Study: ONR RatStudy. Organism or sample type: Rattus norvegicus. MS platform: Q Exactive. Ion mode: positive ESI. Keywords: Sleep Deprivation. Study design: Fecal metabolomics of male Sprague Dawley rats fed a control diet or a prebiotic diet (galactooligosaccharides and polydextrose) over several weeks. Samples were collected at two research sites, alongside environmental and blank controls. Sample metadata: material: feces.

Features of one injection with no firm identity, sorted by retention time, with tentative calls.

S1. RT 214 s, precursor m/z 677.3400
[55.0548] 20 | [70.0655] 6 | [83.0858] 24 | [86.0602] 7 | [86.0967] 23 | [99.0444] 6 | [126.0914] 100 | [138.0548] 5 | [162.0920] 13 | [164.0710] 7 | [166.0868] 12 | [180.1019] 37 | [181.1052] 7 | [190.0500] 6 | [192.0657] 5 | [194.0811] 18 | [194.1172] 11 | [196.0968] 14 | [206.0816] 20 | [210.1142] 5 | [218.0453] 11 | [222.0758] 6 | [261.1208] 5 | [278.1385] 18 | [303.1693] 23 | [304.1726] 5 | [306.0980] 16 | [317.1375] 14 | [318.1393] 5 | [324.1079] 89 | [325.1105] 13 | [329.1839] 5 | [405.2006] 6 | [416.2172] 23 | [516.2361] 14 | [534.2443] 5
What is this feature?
By mass alone: 99.0444 C5H7O2+, 86.0967 C5H12N+, 86.0602 C4H8NO+, 83.0858 C6H11+, 70.0655 C4H8N+, 55.0548 C4H7+. Possible markers: 86.0967 (leucine or isoleucine immonium). Formula: undetermined. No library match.

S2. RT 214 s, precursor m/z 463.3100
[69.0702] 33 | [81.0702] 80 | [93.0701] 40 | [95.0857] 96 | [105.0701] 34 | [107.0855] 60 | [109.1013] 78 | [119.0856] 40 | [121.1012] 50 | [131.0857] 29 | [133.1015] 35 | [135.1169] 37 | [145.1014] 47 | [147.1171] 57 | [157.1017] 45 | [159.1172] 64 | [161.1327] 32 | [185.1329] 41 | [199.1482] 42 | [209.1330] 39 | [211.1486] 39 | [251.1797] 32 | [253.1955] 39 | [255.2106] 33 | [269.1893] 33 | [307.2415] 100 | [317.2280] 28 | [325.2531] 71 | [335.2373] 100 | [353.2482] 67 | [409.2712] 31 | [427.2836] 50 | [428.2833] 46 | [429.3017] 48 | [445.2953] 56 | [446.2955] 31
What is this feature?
By mass alone: 161.1327 C12H17+, 159.1172 C12H15+, 157.1017 C12H13+, 147.1171 C11H15+, 145.1014 C11H13+, 135.1169 C10H15+, 131.0857 C10H11+, 119.0856 C9H11+, 109.1013 C8H13+, 107.0855 C8H11+, 105.0701 C8H9+, 95.0857 C7H11+, 93.0701 C7H9+, 81.0702 C6H9+, 69.0702 C5H9+. Formula: undetermined. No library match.

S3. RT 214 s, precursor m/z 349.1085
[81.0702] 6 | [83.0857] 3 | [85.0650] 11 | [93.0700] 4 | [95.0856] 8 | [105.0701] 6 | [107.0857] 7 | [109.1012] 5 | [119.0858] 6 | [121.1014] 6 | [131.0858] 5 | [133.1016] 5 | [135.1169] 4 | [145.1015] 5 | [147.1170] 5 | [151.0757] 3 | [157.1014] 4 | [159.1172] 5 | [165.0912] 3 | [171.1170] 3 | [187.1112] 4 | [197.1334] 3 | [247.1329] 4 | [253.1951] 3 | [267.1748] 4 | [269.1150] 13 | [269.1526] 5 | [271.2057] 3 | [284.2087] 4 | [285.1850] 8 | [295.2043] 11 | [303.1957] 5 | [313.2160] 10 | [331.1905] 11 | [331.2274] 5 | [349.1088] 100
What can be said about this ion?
C16H22NaO5S+; most likely C16H22O5S as [M+Na]+. No structure assigned. A better scan would help confirm this.
Peak assignments: 81.0702 C6H9+; 83.0857 C6H11+; 85.0650 C5H9O+; 93.0700 C7H9+; 95.0856 C7H11+; 105.0701 C8H9+; 107.0857 C8H11+; 109.1012 C8H13+; 119.0858 C9H11+; 131.0858 C10H11+; 135.1169 C10H15+; 145.1015 C11H13+; 147.1170 C11H15+; 151.0757 C9H11O2+; 157.1014 C12H13+; 159.1172 C12H15+; 165.0912 C10H13O2+; 171.1170 C13H15+; 187.1112 C13H15O+; 247.1329 C15H19O3+; 269.1150 C15H18NaO3+ (CH4O2S lost); 269.1526 C16H22NaO2+ (SO3 lost); 349.1088 precursor

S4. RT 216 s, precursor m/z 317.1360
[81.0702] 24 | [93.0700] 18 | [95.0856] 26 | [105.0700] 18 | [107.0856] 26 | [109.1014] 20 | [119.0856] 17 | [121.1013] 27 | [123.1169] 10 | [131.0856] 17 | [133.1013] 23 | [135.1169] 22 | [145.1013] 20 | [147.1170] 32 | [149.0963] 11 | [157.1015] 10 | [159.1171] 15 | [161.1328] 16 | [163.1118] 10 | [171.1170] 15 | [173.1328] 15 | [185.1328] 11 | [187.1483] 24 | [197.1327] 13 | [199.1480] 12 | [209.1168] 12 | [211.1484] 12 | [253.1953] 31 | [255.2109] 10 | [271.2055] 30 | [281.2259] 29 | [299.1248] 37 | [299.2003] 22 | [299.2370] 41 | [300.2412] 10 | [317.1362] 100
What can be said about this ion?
C16H22NaO5+; most likely C16H22O5 as [M+Na]+. No structure assigned.
Peak assignments: 81.0702 C6H9+; 93.0700 C7H9+; 95.0856 C7H11+; 105.0700 C8H9+; 107.0856 C8H11+; 109.1014 C8H13+; 119.0856 C9H11+; 123.1169 C9H15+; 131.0856 C10H11+; 135.1169 C10H15+; 145.1013 C11H13+; 147.1170 C11H15+; 149.0963 C10H13O+; 157.1015 C12H13+; 159.1171 C12H15+; 161.1328 C12H17+; 163.1118 C11H15O+; 171.1170 C13H15+; 173.1328 C13H17+; 185.1328 C14H17+; 187.1483 C14H19+; 197.1327 C15H17+; 199.1480 C15H19+; 209.1168 C12H17O3+; 299.1248 C16H20NaO4+ (H2O lost); 317.1362 precursor

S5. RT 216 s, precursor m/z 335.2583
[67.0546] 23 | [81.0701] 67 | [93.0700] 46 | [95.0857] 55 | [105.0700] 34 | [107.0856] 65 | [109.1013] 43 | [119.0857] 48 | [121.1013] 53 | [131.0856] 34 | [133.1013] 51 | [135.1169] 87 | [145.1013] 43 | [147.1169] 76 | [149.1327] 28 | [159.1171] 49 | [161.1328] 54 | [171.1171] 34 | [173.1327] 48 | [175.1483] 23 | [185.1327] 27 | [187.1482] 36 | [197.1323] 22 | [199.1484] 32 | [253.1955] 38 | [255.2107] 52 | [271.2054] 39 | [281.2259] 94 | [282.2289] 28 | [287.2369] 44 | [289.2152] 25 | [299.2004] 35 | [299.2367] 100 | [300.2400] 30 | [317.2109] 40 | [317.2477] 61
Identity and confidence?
Tentatively 11-Keto-pregnanediol, CC(O)C1CCC2C3CCC4CC(O)CCC4(C)C3C(=O)CC12C or a related isomer (C21H34O3, [M+H]+). Likely class: Steroids and steroid derivatives.
Structure candidates for C21H34O3 [M+H]+, most likely first: 11-Keto-pregnanediol, CC(O)C1CCC2C3CCC4CC(O)CCC4(C)C3C(=O)CC12C: 0.11; none of these: 0.89
Peak assignments: 67.0546 C5H7+; 81.0701 C6H9+; 93.0700 C7H9+; 95.0857 C7H11+; 105.0700 C8H9+; 107.0856 C8H11+; 109.1013 C8H13+; 119.0857 C9H11+; 131.0856 C10H11+; 135.1169 C10H15+; 145.1013 C11H13+; 147.1169 C11H15+; 149.1327 C11H17+; 159.1171 C12H15+; 161.1328 C12H17+; 171.1171 C13H15+; 173.1327 C13H17+; 175.1483 C13H19+; 187.1482 C14H19+; 253.1955 C19H25+ (C2H10O3 lost); 255.2107 C19H27+ (C2H8O3 lost); 271.2054 C19H27O+ (C2H8O2 lost); 281.2259 C21H29+ (3 H2O lost); 287.2369 C20H31O+ (CH4O2 lost); 289.2152 C19H29O2+ (C2H6O lost); 299.2367 C21H31O+ (2 H2O lost); 317.2477 C21H33O2+ (H2O lost)

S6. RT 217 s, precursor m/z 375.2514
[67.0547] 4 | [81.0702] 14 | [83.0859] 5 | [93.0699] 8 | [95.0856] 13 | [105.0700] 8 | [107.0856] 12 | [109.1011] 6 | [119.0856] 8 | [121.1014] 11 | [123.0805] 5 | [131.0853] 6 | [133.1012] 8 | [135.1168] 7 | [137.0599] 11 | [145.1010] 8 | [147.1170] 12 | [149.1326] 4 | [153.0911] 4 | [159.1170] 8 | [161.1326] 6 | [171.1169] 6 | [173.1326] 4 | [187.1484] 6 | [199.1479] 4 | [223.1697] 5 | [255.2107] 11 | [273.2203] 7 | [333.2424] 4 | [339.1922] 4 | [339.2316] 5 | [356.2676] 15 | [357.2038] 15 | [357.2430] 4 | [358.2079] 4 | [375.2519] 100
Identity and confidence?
Best ion formula, uncertain: C23H35O4+. A better scan would help confirm this.
Peak assignments: 67.0547 C5H7+; 81.0702 C6H9+; 83.0859 C6H11+; 93.0699 C7H9+; 95.0856 C7H11+; 105.0700 C8H9+; 107.0856 C8H11+; 109.1011 C8H13+; 119.0856 C9H11+; 123.0805 C8H11O+; 131.0853 C10H11+; 135.1168 C10H15+; 137.0599 C8H9O2+; 145.1010 C11H13+; 147.1170 C11H15+; 149.1326 C11H17+; 153.0911 C9H13O2+; 159.1170 C12H15+; 161.1326 C12H17+; 171.1169 C13H15+; 173.1326 C13H17+; 187.1484 C14H19+; 199.1479 C15H19+; 223.1697 C14H23O2+; 255.2107 C19H27+; 273.2203 C19H29O+; 333.2424 C21H33O3+ (C2H2O lost); 339.2316 C23H31O2+ (2 H2O lost); 357.2430 C23H33O3+ (H2O lost); 375.2519 precursor

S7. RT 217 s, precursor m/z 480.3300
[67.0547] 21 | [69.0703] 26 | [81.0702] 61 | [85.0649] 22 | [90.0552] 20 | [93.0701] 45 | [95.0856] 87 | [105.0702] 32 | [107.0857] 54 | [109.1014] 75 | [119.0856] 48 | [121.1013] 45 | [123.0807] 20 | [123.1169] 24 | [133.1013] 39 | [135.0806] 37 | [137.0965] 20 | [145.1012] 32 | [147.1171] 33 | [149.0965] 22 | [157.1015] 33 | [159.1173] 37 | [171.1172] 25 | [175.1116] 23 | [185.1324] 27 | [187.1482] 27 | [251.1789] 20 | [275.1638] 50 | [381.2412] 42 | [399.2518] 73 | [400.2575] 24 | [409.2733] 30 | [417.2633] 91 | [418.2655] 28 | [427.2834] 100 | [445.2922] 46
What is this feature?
Best ion formula, uncertain: C27H46NO6+. A better scan would help confirm this.
Peak assignments: 67.0547 C5H7+; 69.0703 C5H9+; 81.0702 C6H9+; 85.0649 C5H9O+; 93.0701 C7H9+; 95.0856 C7H11+; 105.0702 C8H9+; 107.0857 C8H11+; 109.1014 C8H13+; 119.0856 C9H11+; 123.0807 C8H11O+; 123.1169 C9H15+; 135.0806 C9H11O+; 137.0965 C9H13O+; 145.1012 C11H13+; 147.1171 C11H15+; 149.0965 C10H13O+; 157.1015 C12H13+; 159.1173 C12H15+; 171.1172 C13H15+; 175.1116 C12H15O+; 185.1324 C14H17+; 187.1482 C14H19+; 251.1789 C19H23+; 275.1638 C17H23O3+; 381.2412 C25H33O3+ (C2H13NO3 lost); 399.2518 C25H35O4+ (C2H11NO2 lost); 409.2733 C27H37O3+ (H9NO3 lost); 417.2633 C25H37O5+ (C2H9NO lost); 427.2834 C27H39O4+ (2 H2O + NH3 lost)

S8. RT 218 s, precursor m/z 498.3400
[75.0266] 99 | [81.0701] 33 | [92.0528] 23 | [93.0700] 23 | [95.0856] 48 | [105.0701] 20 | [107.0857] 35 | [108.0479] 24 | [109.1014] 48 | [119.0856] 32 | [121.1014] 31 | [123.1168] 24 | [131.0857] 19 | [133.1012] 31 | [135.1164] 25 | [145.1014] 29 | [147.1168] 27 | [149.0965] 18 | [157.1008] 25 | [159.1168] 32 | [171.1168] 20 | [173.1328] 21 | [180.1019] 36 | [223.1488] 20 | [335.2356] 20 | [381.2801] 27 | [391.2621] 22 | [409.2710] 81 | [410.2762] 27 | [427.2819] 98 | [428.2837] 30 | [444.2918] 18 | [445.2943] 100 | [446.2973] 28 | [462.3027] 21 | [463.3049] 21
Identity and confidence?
Precursor loses H2O + NH3 to 463.3049. By mass alone: 173.1328 C13H17+, 171.1168 C13H15+, 159.1168 C12H15+, 157.1008 C12H13+, 149.0965 C10H13O+, 147.1168 C11H15+, 145.1014 C11H13+, 135.1164 C10H15+, 131.0857 C10H11+, 123.1168 C9H15+, 119.0856 C9H11+, 109.1014 C8H13+, 107.0857 C8H11+, 105.0701 C8H9+, 95.0856 C7H11+, 93.0700 C7H9+, 81.0701 C6H9+. Formula: undetermined. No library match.
